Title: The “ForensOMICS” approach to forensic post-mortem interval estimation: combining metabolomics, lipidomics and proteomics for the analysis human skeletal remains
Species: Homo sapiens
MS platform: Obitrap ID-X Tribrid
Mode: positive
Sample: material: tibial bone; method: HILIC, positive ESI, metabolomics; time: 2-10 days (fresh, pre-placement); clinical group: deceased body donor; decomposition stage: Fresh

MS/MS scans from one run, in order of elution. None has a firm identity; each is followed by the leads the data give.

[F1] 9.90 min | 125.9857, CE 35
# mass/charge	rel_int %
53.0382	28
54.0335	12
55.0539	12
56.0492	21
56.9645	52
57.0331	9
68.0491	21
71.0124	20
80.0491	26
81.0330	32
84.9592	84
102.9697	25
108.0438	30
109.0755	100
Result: Unknown. The spectrum may be mixed.

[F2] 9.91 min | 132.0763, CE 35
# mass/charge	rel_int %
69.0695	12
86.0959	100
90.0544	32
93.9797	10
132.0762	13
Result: Composition C4H10N3O2+; not identified further. Much of the strong signal is not assigned to this ion. The spectrum may be mixed.

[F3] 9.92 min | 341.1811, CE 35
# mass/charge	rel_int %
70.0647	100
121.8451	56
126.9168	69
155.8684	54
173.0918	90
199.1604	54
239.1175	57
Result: Composition C15H25N4O5+; not identified further. This scan alone may not settle the call.

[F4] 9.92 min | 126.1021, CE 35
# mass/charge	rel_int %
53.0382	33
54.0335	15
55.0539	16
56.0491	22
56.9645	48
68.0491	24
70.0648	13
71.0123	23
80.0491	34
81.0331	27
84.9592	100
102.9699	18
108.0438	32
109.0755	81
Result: C6H12N3+; most likely C6H11N3 as [M+H]+. No structure assigned. The spectrum may be mixed.

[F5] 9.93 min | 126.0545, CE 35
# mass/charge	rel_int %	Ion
53.0383	9	C4H5+ (loss of C2H3NO2)
54.0335	3	C3H4N+ (loss of C3H4O2)
55.0539	4	C4H7+ (loss of C2HNO2)
56.0491	5	C3H6N+ (loss of C3H2O2)
56.9644	15
71.0124	7	C3H3O2+ (loss of C3H5N)
80.0490	7	C5H6N+ (loss of CH2O2)
81.0331	10	C5H5O+ (loss of CH3NO)
84.9592	23
102.9697	4
108.0439	6	C6H6NO+ (loss of H2O)
109.0281	3	C6H5O2+ (loss of NH3)
109.0754	15
126.0544	100	C6H8NO2+ (precursor)
Result: C6H8NO2+; most likely C6H7NO2 as [M+H]+. No structure assigned.
Structure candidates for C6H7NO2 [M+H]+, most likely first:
- 7-methyl-4H-1,4-oxazepin-5-one, CC1=CC(=O)NC=CO1, p=0.09
- 2-methyl-4H-1,4-oxazepin-5-one, CC1=CNC(=O)C=CO1, p=0.06
- Cc1occc(=O)c1N (in silico), p=0.04
- 2-methyl-1,4-oxazepin-6-ol, CC1=CN=CC(O)=CO1, p=0.03
- Cc1c(N)occc1=O (in silico), p=0.03
- not listed, p=0.75

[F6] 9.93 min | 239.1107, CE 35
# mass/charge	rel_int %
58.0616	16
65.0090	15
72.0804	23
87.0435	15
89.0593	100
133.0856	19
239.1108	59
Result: Ranked ion formulas (unconfirmed): C8H16N4NaO3+ (score 0.13, explains 74%). The spectrum may be mixed.

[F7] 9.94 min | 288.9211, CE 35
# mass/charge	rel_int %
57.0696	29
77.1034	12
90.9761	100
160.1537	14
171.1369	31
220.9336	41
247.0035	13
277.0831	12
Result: No confident match or formula.

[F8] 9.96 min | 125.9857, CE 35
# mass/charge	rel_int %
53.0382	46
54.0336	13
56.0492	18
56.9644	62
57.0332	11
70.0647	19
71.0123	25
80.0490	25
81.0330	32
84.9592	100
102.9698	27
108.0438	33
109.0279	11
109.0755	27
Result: No annotation. The spectrum may be mixed.

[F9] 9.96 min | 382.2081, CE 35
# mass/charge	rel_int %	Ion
70.0647	53	C4H8N+
86.0597	9	C4H8NO+
110.1122	8
115.0749	13	C6H11O2+
115.0859	45	C5H11N2O+
127.0860	10	C6H11N2O+
171.0752	12	C7H11N2O3+
176.8047	8
223.8084	8
280.8161	10
285.1545	39	C12H21N4O4+ (loss of C5H7NO)
302.2183	9
382.2077	100	C17H28N5O5+ (precursor)
Result: C17H28N5O5+; most likely C17H27N5O5 as [M+H]+. No structure assigned.
Structure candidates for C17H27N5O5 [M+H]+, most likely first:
- NC(=O)C1CCCN1C(=O)CNC(=O)C1CC(O)CN1C(=O)C1CCCN1 (in silico), p=0.16
- not listed, p=0.84

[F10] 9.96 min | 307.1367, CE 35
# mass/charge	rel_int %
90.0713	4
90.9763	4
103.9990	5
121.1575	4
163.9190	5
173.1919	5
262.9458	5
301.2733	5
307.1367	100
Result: Ion formula probably C12H20N4NaO4+. This scan alone may not settle the call.

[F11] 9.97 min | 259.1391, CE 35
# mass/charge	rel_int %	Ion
57.9583	26
70.0648	23	C4H8N+
74.0959	21	C4H12N+
86.0595	100	C4H8NO+
88.9059	26
109.0430	21
125.8712	20
143.0809	36	C6H11N2O2+
208.9579	24
Result: C10H19N4O4+; most likely C10H18N4O4 as [M+H]+. No structure assigned. Likely class: Carboxylic acids and derivatives. This scan alone may not settle the call.
Structure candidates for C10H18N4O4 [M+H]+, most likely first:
- CC(NC(=O)C1CC(O)CN1C(=O)CN)C(N)=O (in silico), p=0.13
- CC(NC(=O)CNC(=O)C1CC(O)CN1)C(N)=O (in silico), p=0.03
- not listed, p=0.84

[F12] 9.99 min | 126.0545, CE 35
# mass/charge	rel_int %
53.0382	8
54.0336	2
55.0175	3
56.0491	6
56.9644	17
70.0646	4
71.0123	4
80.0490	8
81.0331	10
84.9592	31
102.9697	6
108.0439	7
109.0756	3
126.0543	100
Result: C6H8NO2+; most likely C6H7NO2 as [M+H]+. No structure assigned.

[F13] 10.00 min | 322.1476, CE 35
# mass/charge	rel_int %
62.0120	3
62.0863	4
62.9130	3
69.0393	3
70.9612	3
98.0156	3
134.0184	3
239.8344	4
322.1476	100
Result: Ion formula probably C12H21N5NaO4+. This scan alone may not settle the call.

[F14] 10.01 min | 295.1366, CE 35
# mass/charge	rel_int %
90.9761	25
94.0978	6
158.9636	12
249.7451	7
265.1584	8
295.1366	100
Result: Ion formula probably C11H20N4NaO4+. This ion alone may not settle the call.

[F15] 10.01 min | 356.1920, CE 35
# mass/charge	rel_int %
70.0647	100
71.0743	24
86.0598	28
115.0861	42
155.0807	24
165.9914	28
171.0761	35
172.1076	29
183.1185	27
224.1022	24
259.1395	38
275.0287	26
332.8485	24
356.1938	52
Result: Unknown.

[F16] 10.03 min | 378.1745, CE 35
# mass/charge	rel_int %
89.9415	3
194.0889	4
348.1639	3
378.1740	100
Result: Ion formula probably C15H25N5NaO5+. This ion alone may not settle the call.

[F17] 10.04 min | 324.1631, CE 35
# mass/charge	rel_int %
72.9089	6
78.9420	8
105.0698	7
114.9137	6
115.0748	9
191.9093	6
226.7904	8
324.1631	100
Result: Ion formula probably C12H23N5NaO4+. This ion alone may not settle the call.

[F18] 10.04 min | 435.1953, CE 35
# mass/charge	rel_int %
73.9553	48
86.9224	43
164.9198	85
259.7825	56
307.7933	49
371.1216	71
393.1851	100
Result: Ion formula probably C17H28N6NaO6+. This ion alone may not settle the call. Much of the strong signal is not assigned to this ion.

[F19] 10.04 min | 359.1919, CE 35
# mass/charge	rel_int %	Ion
86.0597	94	C4H8NO+
189.0859	100	C7H13N2O4+
281.0500	85
293.6768	84
Result: C15H27N4O6+; most likely C15H26N4O6 as [M+H]+. No structure assigned. Likely class: Carboxylic acids and derivatives. This scan alone may not settle the call.
Structure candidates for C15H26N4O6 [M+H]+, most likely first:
- CC(C)CC(NC(=O)CN)C(=O)N1CC(O)CC1C(=O)NCC(=O)O (in silico), p=0.08
- CCC(C)C(NC(=O)CN)C(=O)N1CC(O)CC1C(=O)NCC(=O)O (in silico), p=0.03
- not listed, p=0.89

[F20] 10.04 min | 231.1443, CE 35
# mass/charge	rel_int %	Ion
62.8872	35
84.0802	100	C5H10N+
149.0611	30
224.1466	29
Result: C9H19N4O3+; most likely C9H18N4O3 as [M+H]+. No structure assigned. This scan alone may not settle the call.

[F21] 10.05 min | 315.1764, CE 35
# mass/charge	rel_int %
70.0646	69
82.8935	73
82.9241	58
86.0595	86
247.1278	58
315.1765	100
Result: Ion formula probably C12H23N6O4+. This scan alone may not settle the call.

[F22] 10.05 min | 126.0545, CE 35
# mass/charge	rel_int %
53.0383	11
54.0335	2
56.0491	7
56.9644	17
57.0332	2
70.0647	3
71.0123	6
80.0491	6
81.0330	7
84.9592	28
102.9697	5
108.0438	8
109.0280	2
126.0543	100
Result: C6H8NO2+; most likely C6H7NO2 as [M+H]+. No structure assigned.

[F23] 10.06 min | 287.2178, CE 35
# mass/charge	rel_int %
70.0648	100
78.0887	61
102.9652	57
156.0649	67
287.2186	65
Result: Composition C12H27N6O2+; not identified further. This scan alone may not settle the call.

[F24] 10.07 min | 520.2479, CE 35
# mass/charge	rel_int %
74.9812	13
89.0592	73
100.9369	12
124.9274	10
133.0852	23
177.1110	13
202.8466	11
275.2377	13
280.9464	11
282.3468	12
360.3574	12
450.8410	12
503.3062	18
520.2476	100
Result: No annotation. The spectrum may be mixed.

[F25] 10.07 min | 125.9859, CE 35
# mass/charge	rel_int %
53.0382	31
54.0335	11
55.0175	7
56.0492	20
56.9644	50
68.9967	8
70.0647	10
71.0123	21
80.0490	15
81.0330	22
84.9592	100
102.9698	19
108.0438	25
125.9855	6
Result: Unassigned. The spectrum may be mixed.

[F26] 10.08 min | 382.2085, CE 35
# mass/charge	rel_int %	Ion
70.0648	39	C4H8N+
109.9290	8
115.0748	20	C6H11O2+
115.0859	39	C5H11N2O+
143.0810	8	C6H11N2O2+
155.0809	9	C7H11N2O2+
170.2228	8
171.0753	17	C7H11N2O3+
171.1541	7
172.1075	9	C7H14N3O2+
285.1546	39	C12H21N4O4+ (loss of C5H7NO)
287.1282	8
382.2079	100	C17H28N5O5+ (precursor)
Result: C17H28N5O5+; most likely C17H27N5O5 as [M+H]+. No structure assigned.
Structure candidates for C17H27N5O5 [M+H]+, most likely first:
- NC(=O)C1CCCN1C(=O)CNC(=O)C1CC(O)CN1C(=O)C1CCCN1 (in silico), p=0.16
- not listed, p=0.84

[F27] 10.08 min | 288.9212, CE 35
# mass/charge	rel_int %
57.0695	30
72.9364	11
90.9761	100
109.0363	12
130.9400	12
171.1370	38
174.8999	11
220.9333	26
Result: Unknown.

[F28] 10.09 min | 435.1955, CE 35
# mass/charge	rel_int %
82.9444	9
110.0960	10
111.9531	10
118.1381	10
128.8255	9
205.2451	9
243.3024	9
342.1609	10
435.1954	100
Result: Ion formula probably C17H28N6NaO6+. This ion alone may not settle the call.

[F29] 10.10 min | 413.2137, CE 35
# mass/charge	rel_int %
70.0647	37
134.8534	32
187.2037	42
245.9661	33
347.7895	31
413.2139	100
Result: Ion formula probably C17H29N6O6+. This scan alone may not settle the call.
